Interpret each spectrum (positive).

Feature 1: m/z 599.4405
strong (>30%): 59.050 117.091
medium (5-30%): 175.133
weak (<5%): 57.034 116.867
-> Likely PPG (10), CC(O)COC(C)COC(C)COC(C)COC(C)COC(C)COC(C)COC(C)COC(C)COC(C)CO (C30H62O11, [M+H]+). Likely class: Organooxygen compounds. Estimated probability 0.72. Retention time: 4.5 min.
Annotated peaks: 175.133 C9H19O3+; 117.091 C6H13O2+; 59.050 C3H7O+; 57.034 C3H5O+
Candidates for C30H62O11 [M+H]+, with the chance of each: PPG (10), CC(O)COC(C)COC(C)COC(C)COC(C)COC(C)COC(C)COC(C)COC(C)COC(C)CO, p=0.72; CC(O)COC(C)COC(C)COC(C)COC(C)COCC(C)OCC(C)OCC(C)OCC(C)OCC(C)O, p=0.05; something else, p=0.23

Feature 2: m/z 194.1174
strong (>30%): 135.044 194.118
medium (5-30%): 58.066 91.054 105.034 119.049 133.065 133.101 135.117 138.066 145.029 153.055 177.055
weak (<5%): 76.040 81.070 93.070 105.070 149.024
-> Tentative composition C11H16NO2+. Estimated probability 0.57. Retention time: 4.4 min.
Annotated peaks: 194.118 C11H16NO2+ (precursor); 135.117 C10H15+ loss of CHNO2; 135.044 C8H7O2+ loss of C3H9N; 133.101 C10H13+ loss of CH3NO2; 133.065 C9H9O+ loss of C2H7NO; 119.049 C8H7O+ loss of C3H9NO; 105.070 C8H9+ loss of C3H7NO2; 105.034 C7H5O+ loss of C4H11NO; 93.070 C7H9+; 91.054 C7H7+; 81.070 C6H9+; 76.040 C2H6NO2+; 58.066 C3H8N+

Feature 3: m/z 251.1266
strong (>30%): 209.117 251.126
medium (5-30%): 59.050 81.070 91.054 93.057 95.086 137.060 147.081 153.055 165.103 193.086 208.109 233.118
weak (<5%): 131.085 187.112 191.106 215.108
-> Low-mass fragments fit 153.055 C8H9O3+, 95.086 C7H11+, 91.054 C7H7+, 81.070 C6H9+, 59.050 C3H7O+. No confident formula. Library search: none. Retention time: 4.4 min.

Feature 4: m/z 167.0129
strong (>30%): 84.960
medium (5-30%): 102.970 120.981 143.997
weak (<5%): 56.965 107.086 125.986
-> Likely inorganic or metal-containing ion. Estimated probability 0.80. Retention time: 4.5 min.

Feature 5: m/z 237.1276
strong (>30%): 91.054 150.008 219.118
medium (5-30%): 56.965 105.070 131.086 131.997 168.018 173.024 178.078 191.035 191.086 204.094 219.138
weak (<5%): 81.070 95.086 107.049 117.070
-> C17H17O+; most likely C17H16O as [M+H]+. No structure assigned. Estimated probability 0.76. Retention time: 4.5 min.
Annotated peaks: 219.118 C17H15+ loss of H2O; 204.094 C16H12+•; 191.086 C15H11+ loss of C2H6O; 131.086 C10H11+; 117.070 C9H9+; 107.049 C7H7O+; 105.070 C8H9+; 95.086 C7H11+; 91.054 C7H7+; 81.070 C6H9+
Candidates for C17H16O [M+H]+, with the chance of each: OCC1CC2c3ccccc3C1c1ccccc12, p=0.11; OCC12CCC(c3ccccc31)c1ccccc12, p=0.10; something else, p=0.79

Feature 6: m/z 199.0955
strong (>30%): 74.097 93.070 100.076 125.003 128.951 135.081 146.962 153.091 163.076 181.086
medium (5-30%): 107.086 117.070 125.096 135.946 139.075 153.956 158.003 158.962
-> Losses from the precursor: H2O to 181.086, 2 H2O to 163.076, CH2O2 to 153.091, CH2O2 + H2O to 135.081. Low-mass fragments fit 135.081 C9H11O+, 125.096 C8H13O+, 107.086 C8H11+, 93.070 C7H9+. No confident formula. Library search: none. Retention time: 4.3 min.

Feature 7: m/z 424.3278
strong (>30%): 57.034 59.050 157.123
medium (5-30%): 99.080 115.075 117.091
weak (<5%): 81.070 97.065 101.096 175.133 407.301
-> [M+NH4]+ of C21H42O7; best candidate, uncertain: C=CCOCC(C)OCC(C)OCC(C)OCC(C)OCC(C)OCC(C)O. Likely class: Organooxygen compounds. Estimated probability 0.61. Retention time: 4.5 min.
Annotated peaks: 157.123 C9H17O2+; 117.091 C6H13O2+; 115.075 C6H11O2+; 99.080 C6H11O+; 59.050 C3H7O+; 57.034 C3H5O+
Candidates for C21H42O7 [M+NH4]+, with the chance of each: C=CCOCC(C)OCC(C)OCC(C)OCC(C)OCC(C)OCC(C)O, p=0.61; C=CCOC(C)COC(C)COC(C)COC(C)COC(C)COC(C)CO (in silico), p=0.03; something else, p=0.36

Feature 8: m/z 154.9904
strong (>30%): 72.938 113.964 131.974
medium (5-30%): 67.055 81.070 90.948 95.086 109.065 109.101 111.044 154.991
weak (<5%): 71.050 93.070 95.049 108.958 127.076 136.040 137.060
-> Likely inorganic or metal-containing ion. Estimated probability 0.80. Retention time: 4.5 min.

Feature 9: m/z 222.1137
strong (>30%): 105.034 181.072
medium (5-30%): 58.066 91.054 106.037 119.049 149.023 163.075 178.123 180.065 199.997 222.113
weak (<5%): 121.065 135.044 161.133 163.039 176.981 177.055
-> Ion formula C12H16NO3+; adduct and structure open. A better scan would help confirm this. Estimated probability 0.92. Retention time: 4.4 min.
Annotated peaks: 222.113 C12H16NO3+ (precursor); 180.065 C9H10NO3+ loss of C3H6; 178.123 C11H16NO+ loss of CO2; 163.075 C10H11O2+ loss of C2H5NO; 163.039 C9H7O3+ loss of C3H9N; 149.023 C8H5O3+ loss of C4H11N; 135.044 C8H7O2+ loss of C4H9NO; 119.049 C8H7O+; 105.034 C7H5O+; 91.054 C7H7+; 58.066 C3H8N+

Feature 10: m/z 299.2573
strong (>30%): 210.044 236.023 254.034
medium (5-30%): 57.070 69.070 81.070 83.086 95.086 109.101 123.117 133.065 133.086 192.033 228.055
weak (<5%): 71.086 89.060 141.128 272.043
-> C18H35O3+; most likely C18H34O3 as [M+H]+. No structure assigned. Much of the strong signal is not assigned to this ion. Retention time: 4.4 min.

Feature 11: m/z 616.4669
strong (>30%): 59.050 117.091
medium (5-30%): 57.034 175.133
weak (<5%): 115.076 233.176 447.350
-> Likely PPG (10), CC(O)COC(C)COC(C)COC(C)COC(C)COC(C)COC(C)COC(C)COC(C)COC(C)CO (C30H62O11, [M+NH4]+). Estimated probability 0.81. Retention time: 4.4 min.
Annotated peaks: 175.133 C9H19O3+; 117.091 C6H13O2+; 59.050 C3H7O+; 57.034 C3H5O+
Candidates for C30H62O11 [M+NH4]+, with the chance of each: PPG (10), CC(O)COC(C)COC(C)COC(C)COC(C)COC(C)COC(C)COC(C)COC(C)COC(C)CO, p=0.81; CC(O)COC(C)COC(C)COC(C)COC(C)COCC(C)OCC(C)OCC(C)OCC(C)OCC(C)O, p=0.06; something else, p=0.13

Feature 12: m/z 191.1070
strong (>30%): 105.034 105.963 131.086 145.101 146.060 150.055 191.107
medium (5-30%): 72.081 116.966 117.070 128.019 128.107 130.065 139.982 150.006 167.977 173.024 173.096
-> Tentative composition C12H15O2+. A better scan would help confirm this. Much of the strong signal is not assigned to this ion. Retention time: 4.5 min.

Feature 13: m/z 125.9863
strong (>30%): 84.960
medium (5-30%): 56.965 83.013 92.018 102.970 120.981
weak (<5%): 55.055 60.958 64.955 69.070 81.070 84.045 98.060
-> Likely calcium adduct ion: CaC3H4NO2+. Estimated probability 0.65. Retention time: 4.5 min.

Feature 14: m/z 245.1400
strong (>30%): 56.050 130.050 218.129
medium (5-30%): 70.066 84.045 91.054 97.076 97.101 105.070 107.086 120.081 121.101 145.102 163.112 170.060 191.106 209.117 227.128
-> Losses from the precursor: HCN to 218.129. Low-mass fragments fit 121.101 C9H13+, 120.081 C8H10N+, 107.086 C8H11+, 97.101 C7H13+, 97.076 C5H9N2+, 84.045 C4H6NO+, 70.066 C4H8N+, 56.050 C3H6N+. No confident formula. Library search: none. Retention time: 4.4 min.

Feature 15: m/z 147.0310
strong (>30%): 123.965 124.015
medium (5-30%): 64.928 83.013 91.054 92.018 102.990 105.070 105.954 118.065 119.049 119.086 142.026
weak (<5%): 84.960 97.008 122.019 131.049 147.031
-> Low-mass fragments fit 83.013 C4H3O2+. No confident formula. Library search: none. Retention time: 4.5 min.

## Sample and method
Instrument: Q Exactive
Run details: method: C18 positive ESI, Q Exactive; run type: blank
Title: Amerindians UrbanizationGradient
